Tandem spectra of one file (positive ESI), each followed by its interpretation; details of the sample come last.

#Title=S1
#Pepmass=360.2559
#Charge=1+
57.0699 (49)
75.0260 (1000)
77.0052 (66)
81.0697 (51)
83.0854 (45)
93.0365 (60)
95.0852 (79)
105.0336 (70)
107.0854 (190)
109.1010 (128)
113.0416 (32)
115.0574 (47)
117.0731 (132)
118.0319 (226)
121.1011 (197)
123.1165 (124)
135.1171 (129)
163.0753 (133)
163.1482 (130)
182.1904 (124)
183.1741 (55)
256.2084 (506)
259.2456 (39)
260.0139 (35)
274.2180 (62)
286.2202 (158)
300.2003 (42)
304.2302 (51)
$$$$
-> Candidate ion formulas, none certain: C19H38NO3S+, score 0.84. Top candidate: [M+H]+ of C19H37NO3S. Assuming C19H38NO3S+: assigned ions: 304.2302 C16H34NO2S+, 300.2003 C16H30NO2S+, 286.2202 C16H32NOS+, 256.2084 C15H30NS+, 183.1741 C12H23O+, 182.1904 C12H24N+, 163.1482 C12H19+, 163.0753 C10H11O2+, 135.1171 C10H15+, 123.1165 C9H15+, 121.1011 C9H13+, 118.0319 C4H8NOS+, 117.0731 C6H13S+, 115.0574 C6H11S+, 109.1010 C8H13+, 107.0854 C8H11+, 105.0336 C7H5O+, 95.0852 C7H11+, 93.0365 C3H9OS+, 83.0854 C6H11+, 81.0697 C6H9+, 77.0052 C2H5OS+, 75.0260 C3H7S+, 57.0699 C4H9+. Observed at 10.8 min.

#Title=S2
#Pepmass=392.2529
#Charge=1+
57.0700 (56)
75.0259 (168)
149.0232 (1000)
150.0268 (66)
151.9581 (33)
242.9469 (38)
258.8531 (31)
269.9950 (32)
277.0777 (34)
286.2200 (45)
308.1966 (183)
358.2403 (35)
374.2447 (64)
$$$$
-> Best ion formula, uncertain: C21H34N3O4+. Observed at 10.8 min.
Assigned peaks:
  57.0700 C4H9+
  149.0232 C8H5O3+
  308.1966 C16H26N3O3+ (loss of C5H8O)
  374.2447 C21H32N3O3+ (loss of H2O)

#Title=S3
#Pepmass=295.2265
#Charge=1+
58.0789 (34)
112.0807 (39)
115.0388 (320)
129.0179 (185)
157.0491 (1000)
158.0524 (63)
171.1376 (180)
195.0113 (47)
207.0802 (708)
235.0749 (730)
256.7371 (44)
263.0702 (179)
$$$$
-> The ion is C18H31O3+. A better scan would help confirm this. Some main peaks are unassigned, so the spectrum may be mixed. Observed at 10.8 min.

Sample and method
Organisms in the study include: Aspergillaceae sp., Meruliaceae sp.
Mass spectrometer: Q Exactive Plus
Sample metadata: material: surface swab of wetted wood coupon (microbial growth); method: reverse phase LC-MS/MS, Q Exactive Plus; extract: ethanol swab extract
Project: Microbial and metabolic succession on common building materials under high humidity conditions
